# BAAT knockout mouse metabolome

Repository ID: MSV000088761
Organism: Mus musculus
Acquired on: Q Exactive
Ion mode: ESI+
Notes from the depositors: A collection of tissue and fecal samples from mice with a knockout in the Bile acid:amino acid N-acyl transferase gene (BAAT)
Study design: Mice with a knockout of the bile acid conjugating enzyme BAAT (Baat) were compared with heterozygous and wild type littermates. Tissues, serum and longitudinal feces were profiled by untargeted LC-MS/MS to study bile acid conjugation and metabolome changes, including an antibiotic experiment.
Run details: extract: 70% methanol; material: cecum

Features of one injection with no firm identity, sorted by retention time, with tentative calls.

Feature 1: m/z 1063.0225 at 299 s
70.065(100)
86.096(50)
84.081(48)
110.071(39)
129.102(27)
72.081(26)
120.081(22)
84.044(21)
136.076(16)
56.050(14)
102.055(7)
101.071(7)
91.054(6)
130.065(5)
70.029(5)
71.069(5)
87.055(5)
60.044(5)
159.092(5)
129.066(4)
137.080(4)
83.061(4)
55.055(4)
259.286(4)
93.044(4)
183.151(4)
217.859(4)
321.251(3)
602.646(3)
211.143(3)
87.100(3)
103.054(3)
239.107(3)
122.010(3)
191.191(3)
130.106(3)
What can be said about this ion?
Small ions: 136.076 C8H10NO+, 130.065 C9H8N+, 129.102 C6H13N2O+, 120.081 C8H10N+, 110.071 C5H8N3+, 102.055 C4H8NO2+, 101.071 C4H9N2O+, 91.054 C7H7+, 86.096 C5H12N+, 84.081 C5H10N+, 84.044 C4H6NO+, 72.081 C4H10N+, 70.065 C4H8N+, 70.029 C3H4NO+, 56.050 C3H6N+. Possible markers: 136.076 (tyrosine immonium), 120.081 (phenylalanine immonium), 110.071 (histidine immonium).

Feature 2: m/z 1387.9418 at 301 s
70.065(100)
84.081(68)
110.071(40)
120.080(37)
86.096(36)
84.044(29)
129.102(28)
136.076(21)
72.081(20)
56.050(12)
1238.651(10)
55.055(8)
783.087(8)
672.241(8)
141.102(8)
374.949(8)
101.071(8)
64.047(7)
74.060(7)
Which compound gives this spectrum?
Small ions: 136.076 C8H10NO+, 129.102 C6H13N2O+, 120.080 C8H10N+, 110.071 C5H8N3+, 101.071 C4H9N2O+, 86.096 C5H12N+, 84.081 C5H10N+, 84.044 C4H6NO+, 74.060 C3H8NO+, 72.081 C4H10N+, 70.065 C4H8N+, 56.050 C3H6N+, 55.055 C4H7+. Possible markers: 136.076 (tyrosine immonium), 120.080 (phenylalanine immonium), 110.071 (histidine immonium).

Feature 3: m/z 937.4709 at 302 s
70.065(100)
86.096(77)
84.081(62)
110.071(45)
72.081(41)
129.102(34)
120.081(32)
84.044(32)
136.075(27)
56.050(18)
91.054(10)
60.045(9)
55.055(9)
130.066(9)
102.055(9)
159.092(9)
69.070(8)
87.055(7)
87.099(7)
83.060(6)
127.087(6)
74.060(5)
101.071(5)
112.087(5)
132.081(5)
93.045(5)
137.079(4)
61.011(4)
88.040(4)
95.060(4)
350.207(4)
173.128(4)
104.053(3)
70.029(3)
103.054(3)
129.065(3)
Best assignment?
Small ions: 159.092 C10H11N2+, 136.075 C8H10NO+, 130.066 C9H8N+, 129.102 C6H13N2O+, 127.087 C6H11N2O+, 120.081 C8H10N+, 112.087 C5H10N3+, 110.071 C5H8N3+, 102.055 C4H8NO2+, 101.071 C4H9N2O+, 91.054 C7H7+, 87.055 C3H7N2O+, 86.096 C5H12N+, 84.081 C5H10N+, 84.044 C4H6NO+, 83.060 C4H7N2+, 74.060 C3H8NO+, 72.081 C4H10N+, 70.065 C4H8N+, 69.070 C5H9+, 60.045 C2H6NO+, 56.050 C3H6N+, 55.055 C4H7+. Possible markers: 136.075 (tyrosine immonium), 120.081 (phenylalanine immonium), 110.071 (histidine immonium).

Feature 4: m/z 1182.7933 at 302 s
70.065(100) [C4H8N+]
84.081(64) [C5H10N+]
86.096(62) [C5H12N+]
120.081(49) [C8H10N+]
110.071(36) [C5H8N3+]
84.044(35) [C4H6NO+]
129.102(23) [C6H13N2O+]
72.081(21) [C4H10N+]
56.050(19) [C3H6N+]
91.070(18)
136.075(15) [C8H10NO+]
91.054(11) [C7H7+]
55.054(9) [C4H7+]
159.091(7) [C10H11N2+]
83.060(7) [C4H7N2+]
103.054(7) [C8H7+]
104.053(6)
740.501(6)
101.071(6) [C4H9N2O+]
937.661(6)
185.226(5) [C13H29+]
102.055(5) [C4H8NO2+]
183.149(5) [C10H19N2O+]
499.834(5)
121.084(5)
188.220(5)
74.060(5) [C3H8NO+]
130.065(5) [C9H8N+]
140.081(5) [C6H10N3O+]
85.084(4)
96.045(4) [C5H6NO+]
Best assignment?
Ion formula probably C55H104N15O13+.

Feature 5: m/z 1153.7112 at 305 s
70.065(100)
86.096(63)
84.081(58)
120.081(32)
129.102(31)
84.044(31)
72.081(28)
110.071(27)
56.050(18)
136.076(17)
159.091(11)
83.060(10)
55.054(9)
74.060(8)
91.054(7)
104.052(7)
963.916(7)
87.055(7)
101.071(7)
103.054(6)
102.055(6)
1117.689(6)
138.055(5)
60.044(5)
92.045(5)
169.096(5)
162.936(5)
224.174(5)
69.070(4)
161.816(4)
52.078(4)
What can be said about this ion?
Small ions: 159.091 C10H11N2+, 138.055 C7H8NO2+, 136.076 C8H10NO+, 129.102 C6H13N2O+, 120.081 C8H10N+, 110.071 C5H8N3+, 103.054 C8H7+, 102.055 C4H8NO2+, 101.071 C4H9N2O+, 91.054 C7H7+, 87.055 C3H7N2O+, 86.096 C5H12N+, 84.081 C5H10N+, 84.044 C4H6NO+, 83.060 C4H7N2+, 74.060 C3H8NO+, 72.081 C4H10N+, 70.065 C4H8N+, 56.050 C3H6N+, 55.054 C4H7+. Possible markers: 136.076 (tyrosine immonium), 120.081 (phenylalanine immonium), 110.071 (histidine immonium).

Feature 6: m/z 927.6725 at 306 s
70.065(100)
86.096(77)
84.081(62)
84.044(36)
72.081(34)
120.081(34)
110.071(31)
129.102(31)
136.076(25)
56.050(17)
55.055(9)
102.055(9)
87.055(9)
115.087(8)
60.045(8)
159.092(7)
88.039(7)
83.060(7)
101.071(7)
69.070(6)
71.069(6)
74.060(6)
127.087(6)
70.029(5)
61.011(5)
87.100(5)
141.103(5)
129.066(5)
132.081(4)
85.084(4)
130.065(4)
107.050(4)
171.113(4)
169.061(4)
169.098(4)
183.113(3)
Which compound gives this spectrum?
Small ions: 159.092 C10H11N2+, 136.076 C8H10NO+, 129.102 C6H13N2O+, 127.087 C6H11N2O+, 120.081 C8H10N+, 115.087 C5H11N2O+, 110.071 C5H8N3+, 102.055 C4H8NO2+, 101.071 C4H9N2O+, 88.039 C3H6NO2+, 87.055 C3H7N2O+, 86.096 C5H12N+, 84.081 C5H10N+, 84.044 C4H6NO+, 83.060 C4H7N2+, 74.060 C3H8NO+, 72.081 C4H10N+, 70.065 C4H8N+, 70.029 C3H4NO+, 69.070 C5H9+, 60.045 C2H6NO+, 56.050 C3H6N+, 55.055 C4H7+. Possible markers: 136.076 (tyrosine immonium), 120.081 (phenylalanine immonium), 110.071 (histidine immonium).

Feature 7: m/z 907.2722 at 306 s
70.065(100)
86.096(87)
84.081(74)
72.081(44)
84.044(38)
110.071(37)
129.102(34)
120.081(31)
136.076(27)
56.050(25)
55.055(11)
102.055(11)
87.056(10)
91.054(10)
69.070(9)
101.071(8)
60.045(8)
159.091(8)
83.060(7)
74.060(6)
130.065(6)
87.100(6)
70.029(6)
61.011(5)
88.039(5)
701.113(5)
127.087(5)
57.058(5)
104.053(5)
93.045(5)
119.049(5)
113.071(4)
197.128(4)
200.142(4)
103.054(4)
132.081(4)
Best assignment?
Small ions: 159.091 C10H11N2+, 136.076 C8H10NO+, 130.065 C9H8N+, 129.102 C6H13N2O+, 120.081 C8H10N+, 110.071 C5H8N3+, 102.055 C4H8NO2+, 101.071 C4H9N2O+, 91.054 C7H7+, 87.056 C3H7N2O+, 86.096 C5H12N+, 84.081 C5H10N+, 84.044 C4H6NO+, 83.060 C4H7N2+, 74.060 C3H8NO+, 72.081 C4H10N+, 70.065 C4H8N+, 70.029 C3H4NO+, 69.070 C5H9+, 60.045 C2H6NO+, 56.050 C3H6N+, 55.055 C4H7+. Possible markers: 136.076 (tyrosine immonium), 120.081 (phenylalanine immonium), 110.071 (histidine immonium).

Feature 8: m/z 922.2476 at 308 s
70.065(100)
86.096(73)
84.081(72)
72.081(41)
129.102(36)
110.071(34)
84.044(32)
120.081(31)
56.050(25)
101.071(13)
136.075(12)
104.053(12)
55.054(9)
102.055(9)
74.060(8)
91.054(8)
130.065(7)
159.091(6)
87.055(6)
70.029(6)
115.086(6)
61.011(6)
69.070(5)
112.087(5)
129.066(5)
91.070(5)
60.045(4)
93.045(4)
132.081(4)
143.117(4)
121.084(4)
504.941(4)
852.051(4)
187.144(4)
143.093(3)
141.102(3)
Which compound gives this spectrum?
Small ions: 159.091 C10H11N2+, 136.075 C8H10NO+, 130.065 C9H8N+, 129.102 C6H13N2O+, 129.066 C5H9N2O2+, 120.081 C8H10N+, 115.086 C5H11N2O+, 112.087 C5H10N3+, 110.071 C5H8N3+, 102.055 C4H8NO2+, 101.071 C4H9N2O+, 91.054 C7H7+, 87.055 C3H7N2O+, 86.096 C5H12N+, 84.081 C5H10N+, 84.044 C4H6NO+, 74.060 C3H8NO+, 72.081 C4H10N+, 70.065 C4H8N+, 70.029 C3H4NO+, 69.070 C5H9+, 56.050 C3H6N+, 55.054 C4H7+. Possible markers: 120.081 (phenylalanine immonium), 110.071 (histidine immonium), 86.096 (leucine or isoleucine immonium).

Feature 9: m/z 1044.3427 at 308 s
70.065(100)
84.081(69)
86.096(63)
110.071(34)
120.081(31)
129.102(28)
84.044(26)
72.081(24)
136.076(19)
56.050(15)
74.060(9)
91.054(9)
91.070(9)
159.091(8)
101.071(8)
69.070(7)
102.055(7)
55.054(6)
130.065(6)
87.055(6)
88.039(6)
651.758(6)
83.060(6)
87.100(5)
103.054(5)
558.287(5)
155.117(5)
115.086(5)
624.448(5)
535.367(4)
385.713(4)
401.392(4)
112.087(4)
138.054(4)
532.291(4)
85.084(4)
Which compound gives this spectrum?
Small ions: 159.091 C10H11N2+, 136.076 C8H10NO+, 130.065 C9H8N+, 129.102 C6H13N2O+, 120.081 C8H10N+, 110.071 C5H8N3+, 103.054 C8H7+, 102.055 C4H8NO2+, 101.071 C4H9N2O+, 91.054 C7H7+, 88.039 C3H6NO2+, 87.055 C3H7N2O+, 86.096 C5H12N+, 84.081 C5H10N+, 84.044 C4H6NO+, 83.060 C4H7N2+, 74.060 C3H8NO+, 72.081 C4H10N+, 70.065 C4H8N+, 69.070 C5H9+, 56.050 C3H6N+, 55.054 C4H7+. Possible markers: 136.076 (tyrosine immonium), 120.081 (phenylalanine immonium), 110.071 (histidine immonium).

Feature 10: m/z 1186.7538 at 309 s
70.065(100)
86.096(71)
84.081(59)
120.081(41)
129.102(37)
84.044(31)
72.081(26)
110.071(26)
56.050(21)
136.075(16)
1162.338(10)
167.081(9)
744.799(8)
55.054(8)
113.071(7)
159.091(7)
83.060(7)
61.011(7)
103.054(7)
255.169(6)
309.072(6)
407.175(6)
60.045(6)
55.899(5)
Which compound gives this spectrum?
Small ions: 159.091 C10H11N2+, 136.075 C8H10NO+, 120.081 C8H10N+, 113.071 C5H9N2O+, 110.071 C5H8N3+, 103.054 C8H7+, 86.096 C5H12N+, 84.081 C5H10N+, 84.044 C4H6NO+, 83.060 C4H7N2+, 72.081 C4H10N+, 70.065 C4H8N+, 60.045 C2H6NO+, 56.050 C3H6N+, 55.054 C4H7+. Possible markers: 136.075 (tyrosine immonium), 120.081 (phenylalanine immonium), 110.071 (histidine immonium).

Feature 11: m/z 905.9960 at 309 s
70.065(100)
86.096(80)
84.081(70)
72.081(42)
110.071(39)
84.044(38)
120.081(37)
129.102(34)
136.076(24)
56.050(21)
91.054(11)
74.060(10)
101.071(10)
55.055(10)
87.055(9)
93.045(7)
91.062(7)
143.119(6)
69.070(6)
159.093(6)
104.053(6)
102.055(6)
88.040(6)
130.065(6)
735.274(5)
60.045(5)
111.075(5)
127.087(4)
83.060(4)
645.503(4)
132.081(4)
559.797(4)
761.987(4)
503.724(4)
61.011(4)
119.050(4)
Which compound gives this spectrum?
Small ions: 136.076 C8H10NO+, 130.065 C9H8N+, 129.102 C6H13N2O+, 120.081 C8H10N+, 110.071 C5H8N3+, 102.055 C4H8NO2+, 101.071 C4H9N2O+, 93.045 C5H5N2+, 91.054 C7H7+, 88.040 C3H6NO2+, 87.055 C3H7N2O+, 86.096 C5H12N+, 84.081 C5H10N+, 84.044 C4H6NO+, 74.060 C3H8NO+, 72.081 C4H10N+, 70.065 C4H8N+, 69.070 C5H9+, 60.045 C2H6NO+, 56.050 C3H6N+, 55.055 C4H7+. Possible markers: 136.076 (tyrosine immonium), 120.081 (phenylalanine immonium), 110.071 (histidine immonium).

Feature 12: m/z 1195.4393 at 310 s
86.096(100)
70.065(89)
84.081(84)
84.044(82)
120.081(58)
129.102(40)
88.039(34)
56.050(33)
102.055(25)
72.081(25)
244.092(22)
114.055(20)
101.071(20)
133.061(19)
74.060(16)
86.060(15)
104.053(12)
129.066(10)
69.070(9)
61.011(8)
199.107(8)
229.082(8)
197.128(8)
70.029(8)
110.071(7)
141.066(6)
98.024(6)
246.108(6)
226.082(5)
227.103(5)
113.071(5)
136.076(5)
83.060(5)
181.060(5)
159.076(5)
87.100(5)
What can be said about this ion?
Small ions: 141.066 C6H9N2O2+, 136.076 C8H10NO+, 129.102 C6H13N2O+, 129.066 C5H9N2O2+, 120.081 C8H10N+, 114.055 C5H8NO2+, 113.071 C5H9N2O+, 110.071 C5H8N3+, 102.055 C4H8NO2+, 101.071 C4H9N2O+, 98.024 C4H4NO2+, 88.039 C3H6NO2+, 86.096 C5H12N+, 86.060 C4H8NO+, 84.081 C5H10N+, 84.044 C4H6NO+, 83.060 C4H7N2+, 74.060 C3H8NO+, 72.081 C4H10N+, 70.065 C4H8N+, 70.029 C3H4NO+, 69.070 C5H9+, 56.050 C3H6N+. Possible markers: 120.081 (phenylalanine immonium), 86.096 (leucine or isoleucine immonium), 84.081 (lysine or pipecolate immonium).

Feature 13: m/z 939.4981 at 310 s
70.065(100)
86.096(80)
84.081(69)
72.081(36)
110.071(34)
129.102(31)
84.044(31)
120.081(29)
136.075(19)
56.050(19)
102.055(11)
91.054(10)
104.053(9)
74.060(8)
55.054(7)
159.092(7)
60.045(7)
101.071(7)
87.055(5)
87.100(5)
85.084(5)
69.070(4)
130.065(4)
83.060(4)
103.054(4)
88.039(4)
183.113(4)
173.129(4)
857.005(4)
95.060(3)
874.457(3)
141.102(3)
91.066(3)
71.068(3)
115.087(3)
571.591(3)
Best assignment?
Small ions: 159.092 C10H11N2+, 136.075 C8H10NO+, 129.102 C6H13N2O+, 120.081 C8H10N+, 110.071 C5H8N3+, 102.055 C4H8NO2+, 101.071 C4H9N2O+, 91.054 C7H7+, 87.055 C3H7N2O+, 86.096 C5H12N+, 84.081 C5H10N+, 84.044 C4H6NO+, 74.060 C3H8NO+, 72.081 C4H10N+, 70.065 C4H8N+, 60.045 C2H6NO+, 56.050 C3H6N+, 55.054 C4H7+. Possible markers: 136.075 (tyrosine immonium), 120.081 (phenylalanine immonium), 110.071 (histidine immonium).

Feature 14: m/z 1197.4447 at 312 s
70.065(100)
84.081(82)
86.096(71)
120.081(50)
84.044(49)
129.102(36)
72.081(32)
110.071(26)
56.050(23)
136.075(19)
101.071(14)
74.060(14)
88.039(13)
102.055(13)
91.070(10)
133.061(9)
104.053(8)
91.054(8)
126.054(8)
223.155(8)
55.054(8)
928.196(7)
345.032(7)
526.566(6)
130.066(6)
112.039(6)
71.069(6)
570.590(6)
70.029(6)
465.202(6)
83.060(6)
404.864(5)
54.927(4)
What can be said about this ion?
Small ions: 136.075 C8H10NO+, 130.066 C9H8N+, 129.102 C6H13N2O+, 120.081 C8H10N+, 112.039 C5H6NO2+, 110.071 C5H8N3+, 102.055 C4H8NO2+, 101.071 C4H9N2O+, 91.054 C7H7+, 88.039 C3H6NO2+, 86.096 C5H12N+, 84.081 C5H10N+, 84.044 C4H6NO+, 83.060 C4H7N2+, 74.060 C3H8NO+, 72.081 C4H10N+, 70.065 C4H8N+, 70.029 C3H4NO+, 56.050 C3H6N+, 55.054 C4H7+. Possible markers: 136.075 (tyrosine immonium), 120.081 (phenylalanine immonium), 110.071 (histidine immonium).

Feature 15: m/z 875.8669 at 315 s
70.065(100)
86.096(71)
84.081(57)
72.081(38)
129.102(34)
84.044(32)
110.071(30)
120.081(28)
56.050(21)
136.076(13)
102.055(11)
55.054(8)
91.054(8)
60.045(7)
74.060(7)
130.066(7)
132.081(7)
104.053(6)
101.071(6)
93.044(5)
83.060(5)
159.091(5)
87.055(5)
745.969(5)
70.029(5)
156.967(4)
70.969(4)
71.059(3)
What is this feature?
Small ions: 136.076 C8H10NO+, 132.081 C9H10N+, 130.066 C9H8N+, 129.102 C6H13N2O+, 120.081 C8H10N+, 110.071 C5H8N3+, 102.055 C4H8NO2+, 101.071 C4H9N2O+, 93.044 C5H5N2+, 91.054 C7H7+, 86.096 C5H12N+, 84.081 C5H10N+, 84.044 C4H6NO+, 83.060 C4H7N2+, 74.060 C3H8NO+, 72.081 C4H10N+, 70.065 C4H8N+, 60.045 C2H6NO+, 56.050 C3H6N+, 55.054 C4H7+. Possible markers: 120.081 (phenylalanine immonium), 110.071 (histidine immonium), 86.096 (leucine or isoleucine immonium).

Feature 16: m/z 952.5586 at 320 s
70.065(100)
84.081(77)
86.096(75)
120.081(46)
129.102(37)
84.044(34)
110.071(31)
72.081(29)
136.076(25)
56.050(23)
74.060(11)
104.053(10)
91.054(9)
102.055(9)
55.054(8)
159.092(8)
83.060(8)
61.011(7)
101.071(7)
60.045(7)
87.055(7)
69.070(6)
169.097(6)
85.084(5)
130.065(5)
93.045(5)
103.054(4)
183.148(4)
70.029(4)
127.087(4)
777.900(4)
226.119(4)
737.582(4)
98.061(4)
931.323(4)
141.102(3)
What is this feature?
Small ions: 169.097 C8H13N2O2+, 159.092 C10H11N2+, 136.076 C8H10NO+, 129.102 C6H13N2O+, 120.081 C8H10N+, 110.071 C5H8N3+, 102.055 C4H8NO2+, 101.071 C4H9N2O+, 91.054 C7H7+, 87.055 C3H7N2O+, 86.096 C5H12N+, 84.081 C5H10N+, 84.044 C4H6NO+, 83.060 C4H7N2+, 74.060 C3H8NO+, 72.081 C4H10N+, 70.065 C4H8N+, 69.070 C5H9+, 60.045 C2H6NO+, 56.050 C3H6N+, 55.054 C4H7+. Possible markers: 136.076 (tyrosine immonium), 120.081 (phenylalanine immonium), 110.071 (histidine immonium).
